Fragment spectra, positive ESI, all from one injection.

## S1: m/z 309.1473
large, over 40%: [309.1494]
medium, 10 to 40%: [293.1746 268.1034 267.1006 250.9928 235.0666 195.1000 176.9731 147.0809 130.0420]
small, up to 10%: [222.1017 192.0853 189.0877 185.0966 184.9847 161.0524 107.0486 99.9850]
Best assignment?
Mass differences fit C3H6 to 267.1006. Composition C20H21O3+; not identified further. A better scan would help confirm this. RT = 4.9 min

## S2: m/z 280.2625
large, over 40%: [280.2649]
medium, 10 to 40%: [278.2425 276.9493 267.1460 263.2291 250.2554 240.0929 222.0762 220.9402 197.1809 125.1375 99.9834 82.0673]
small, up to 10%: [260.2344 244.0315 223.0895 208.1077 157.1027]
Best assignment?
Composition C18H34NO+; not identified further. A better scan would help confirm this. Much of the strong signal is not assigned to this ion. RT = 4.9 min

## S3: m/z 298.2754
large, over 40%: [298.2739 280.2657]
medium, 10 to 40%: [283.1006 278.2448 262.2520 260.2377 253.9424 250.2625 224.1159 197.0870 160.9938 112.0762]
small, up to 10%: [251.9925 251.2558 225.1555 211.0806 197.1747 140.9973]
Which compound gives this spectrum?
Mass differences fit H2O to 280.2657. Tentative composition C18H36NO2+. RT = 4.9 min

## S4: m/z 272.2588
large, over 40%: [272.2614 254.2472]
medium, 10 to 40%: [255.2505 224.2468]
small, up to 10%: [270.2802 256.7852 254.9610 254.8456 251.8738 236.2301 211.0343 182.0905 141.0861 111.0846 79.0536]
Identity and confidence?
Mass differences fit H2O to 254.2472. Ranked ion formulas (unconfirmed): C16H34NO2+ (score 0.59, explains 28%). Top candidate: [M+H]+ of C16H33NO2. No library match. RT = 5.0 min

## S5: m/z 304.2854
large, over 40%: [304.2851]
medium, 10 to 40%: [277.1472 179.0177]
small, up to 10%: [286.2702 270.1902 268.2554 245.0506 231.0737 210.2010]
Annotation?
Tentative composition C17H38NO3+. A better scan would help confirm this. RT = 5.1 min

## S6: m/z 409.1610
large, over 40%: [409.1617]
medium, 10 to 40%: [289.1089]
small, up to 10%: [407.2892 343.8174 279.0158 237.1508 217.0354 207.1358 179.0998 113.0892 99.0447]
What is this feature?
Tentative composition C22H26NaO6+. A better scan would help confirm this. RT = 5.1 min

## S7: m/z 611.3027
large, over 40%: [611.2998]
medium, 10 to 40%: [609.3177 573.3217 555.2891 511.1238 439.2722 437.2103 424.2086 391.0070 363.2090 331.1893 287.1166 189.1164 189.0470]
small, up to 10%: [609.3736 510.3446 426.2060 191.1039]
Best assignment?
Tentative composition C29H48NaO12+. A better scan would help confirm this. RT = 5.1 min

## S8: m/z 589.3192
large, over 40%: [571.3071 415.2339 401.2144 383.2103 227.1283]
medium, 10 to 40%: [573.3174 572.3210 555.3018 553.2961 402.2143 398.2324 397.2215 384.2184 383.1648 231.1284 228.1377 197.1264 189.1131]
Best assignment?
Mass differences fit H2O to 571.3071, 2 H2O to 553.2961. Tentative composition C29H49O12+. RT = 5.2 min

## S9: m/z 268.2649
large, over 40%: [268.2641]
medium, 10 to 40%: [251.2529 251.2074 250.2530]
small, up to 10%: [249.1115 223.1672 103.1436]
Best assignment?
Mass differences fit H2O to 250.2530. Composition C17H34NO+; not identified further. A better scan would help confirm this. RT = 5.2 min

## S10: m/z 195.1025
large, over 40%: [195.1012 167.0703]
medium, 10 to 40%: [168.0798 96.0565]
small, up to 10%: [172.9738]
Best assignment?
Mass differences fit C2H4 to 167.0703. Likely formula C11H14O3 ([M+H]+, ion C11H15O3+). A better scan would help confirm this. (p = 0.72). RT = 5.2 min.
Candidates for C11H14O3 [M+H]+, with the chance of each: 0.39 Butyl paraben, CCCCOC(=O)c1ccc(O)cc1; 0.61 not listed

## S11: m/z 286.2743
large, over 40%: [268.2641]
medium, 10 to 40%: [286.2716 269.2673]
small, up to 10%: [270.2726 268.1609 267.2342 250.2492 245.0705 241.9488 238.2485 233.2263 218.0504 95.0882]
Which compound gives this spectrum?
Mass differences fit H2O to 268.2641. Likely formula C17H35NO2 ([M+H]+, ion C17H36NO2+). A better scan would help confirm this. (p = 0.77). RT = 5.2 min

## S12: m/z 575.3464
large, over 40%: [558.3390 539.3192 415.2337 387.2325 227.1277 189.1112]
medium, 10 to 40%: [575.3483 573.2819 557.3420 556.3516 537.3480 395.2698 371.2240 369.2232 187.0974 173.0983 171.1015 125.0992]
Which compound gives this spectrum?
Tentative composition C29H51O11+. A better scan would help confirm this. RT = 5.3 min

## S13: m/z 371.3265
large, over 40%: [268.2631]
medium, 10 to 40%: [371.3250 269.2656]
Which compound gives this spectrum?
Tentative composition C21H43N2O3+. (p = 0.87). RT = 5.3 min

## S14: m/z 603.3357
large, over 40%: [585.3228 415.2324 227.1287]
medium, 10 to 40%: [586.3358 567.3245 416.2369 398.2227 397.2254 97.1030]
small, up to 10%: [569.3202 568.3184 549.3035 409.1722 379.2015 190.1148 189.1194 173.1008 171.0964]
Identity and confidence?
Mass differences fit H2O to 585.3228. Tentative composition C30H51O12+. RT = 5.3 min

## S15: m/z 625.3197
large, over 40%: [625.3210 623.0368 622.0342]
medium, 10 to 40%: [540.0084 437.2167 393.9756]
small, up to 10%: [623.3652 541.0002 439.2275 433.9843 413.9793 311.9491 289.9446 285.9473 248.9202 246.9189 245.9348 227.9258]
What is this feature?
Tentative composition C30H50NaO12+. A better scan would help confirm this. Much of the strong signal is not assigned to this ion. RT = 5.3 min

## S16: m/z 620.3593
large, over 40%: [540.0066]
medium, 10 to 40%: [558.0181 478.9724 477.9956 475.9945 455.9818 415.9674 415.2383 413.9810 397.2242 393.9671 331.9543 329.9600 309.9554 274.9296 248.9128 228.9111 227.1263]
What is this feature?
Tentative composition C30H54NO12+. A better scan would help confirm this. Much of the strong signal is not assigned to this ion. RT = 5.3 min

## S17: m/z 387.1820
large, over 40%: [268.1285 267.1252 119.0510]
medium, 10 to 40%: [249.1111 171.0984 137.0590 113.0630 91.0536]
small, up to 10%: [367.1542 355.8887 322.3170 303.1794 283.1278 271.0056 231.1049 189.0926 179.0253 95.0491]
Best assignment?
Tentative composition C22H27O6+. A better scan would help confirm this. RT = 5.3 min

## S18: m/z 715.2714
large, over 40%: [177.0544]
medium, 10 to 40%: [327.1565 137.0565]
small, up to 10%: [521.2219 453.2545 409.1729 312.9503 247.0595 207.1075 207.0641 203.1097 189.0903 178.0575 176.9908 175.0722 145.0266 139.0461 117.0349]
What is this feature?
[M+H]+ of C40H42O12; best candidate, uncertain: COc1cc(C=CC(=O)OCC(Cc2ccc(O)c(OC)c2)C(COC(=O)C=Cc2ccc(O)c(OC)c2)Cc2ccc(O)c(OC)c2)ccc1O. Likely class: Dibenzylbutane lignans. (p = 0.70). RT = 5.4 min.
Candidates for C40H42O12 [M+H]+, with the chance of each: 0.70 COc1cc(C=CC(=O)OCC(Cc2ccc(O)c(OC)c2)C(COC(=O)C=Cc2ccc(O)c(OC)c2)Cc2ccc(O)c(OC)c2)ccc1O; 0.04 COc1ccc(C=CC(=O)OCC(Cc2ccc(O)c(OC)c2)C(COC(=O)C=Cc2ccc(O)c(OC)c2)Cc2ccc(O)c(OC)c2)cc1O; 0.26 not listed

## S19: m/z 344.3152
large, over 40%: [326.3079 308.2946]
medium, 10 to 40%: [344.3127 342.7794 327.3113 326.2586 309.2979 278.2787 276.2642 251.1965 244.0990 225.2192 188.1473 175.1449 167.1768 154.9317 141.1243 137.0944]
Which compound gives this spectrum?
Mass differences fit 2 H2O to 308.2946. Likely formula C20H41NO3 ([M+H]+, ion C20H42NO3+). RT = 5.4 min

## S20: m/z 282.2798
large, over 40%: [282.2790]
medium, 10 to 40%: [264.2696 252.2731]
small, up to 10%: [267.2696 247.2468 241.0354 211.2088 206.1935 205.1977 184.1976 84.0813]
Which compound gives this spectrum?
Mass differences fit H2O to 264.2696. Likely formula C18H35NO ([M+H]+, ion C18H36NO+). RT = 5.5 min

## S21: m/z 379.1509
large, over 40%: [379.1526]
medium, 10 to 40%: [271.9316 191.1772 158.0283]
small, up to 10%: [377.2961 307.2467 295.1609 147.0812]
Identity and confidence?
Tentative composition C21H24NaO5+. This ion alone may not settle the call. RT = 5.5 min

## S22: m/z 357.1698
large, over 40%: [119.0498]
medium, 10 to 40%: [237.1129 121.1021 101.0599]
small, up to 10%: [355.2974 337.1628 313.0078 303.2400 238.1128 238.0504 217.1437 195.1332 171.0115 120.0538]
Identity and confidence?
Likely formula C21H24O5 ([M+H]+, ion C21H25O5+). (p = 0.79). RT = 5.5 min

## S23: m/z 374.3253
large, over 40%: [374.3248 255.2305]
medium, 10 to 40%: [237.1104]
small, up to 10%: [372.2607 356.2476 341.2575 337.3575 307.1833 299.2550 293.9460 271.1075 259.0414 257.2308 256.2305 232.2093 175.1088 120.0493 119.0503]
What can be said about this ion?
Tentative composition C21H44NO4+. A better scan would help confirm this. (p = 0.88). RT = 5.5 min

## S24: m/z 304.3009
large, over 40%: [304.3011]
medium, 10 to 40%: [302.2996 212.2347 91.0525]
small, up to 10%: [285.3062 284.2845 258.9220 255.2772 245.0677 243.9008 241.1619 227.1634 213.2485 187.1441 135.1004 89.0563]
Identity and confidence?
Tentative composition C21H38N+. RT = 5.7 min

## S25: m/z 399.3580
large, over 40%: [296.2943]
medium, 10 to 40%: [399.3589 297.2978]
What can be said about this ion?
Likely pendecamaine, CCCCCCCCCCCCCCCC(=O)NCCC[N+](C)(C)CC(=O)[O-] or a close isomer (C23H46N2O3, [M+H]+). Likely class: Carboxylic acids and derivatives. (p = 0.81). RT = 5.8 min.
Candidates for C23H46N2O3 [M+H]+, with the chance of each: 0.81 pendecamaine, CCCCCCCCCCCCCCCC(=O)NCCC[N+](C)(C)CC(=O)[O-]; 0.19 not listed

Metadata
Sample origin: Homo sapiens
MS platform: maXis
Preparation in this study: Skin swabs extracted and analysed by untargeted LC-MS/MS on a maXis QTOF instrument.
Material: skin swab
Clinical group: psoriasis
Project: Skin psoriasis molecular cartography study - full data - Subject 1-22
Keywords: Skin, Psoriasis
MassIVE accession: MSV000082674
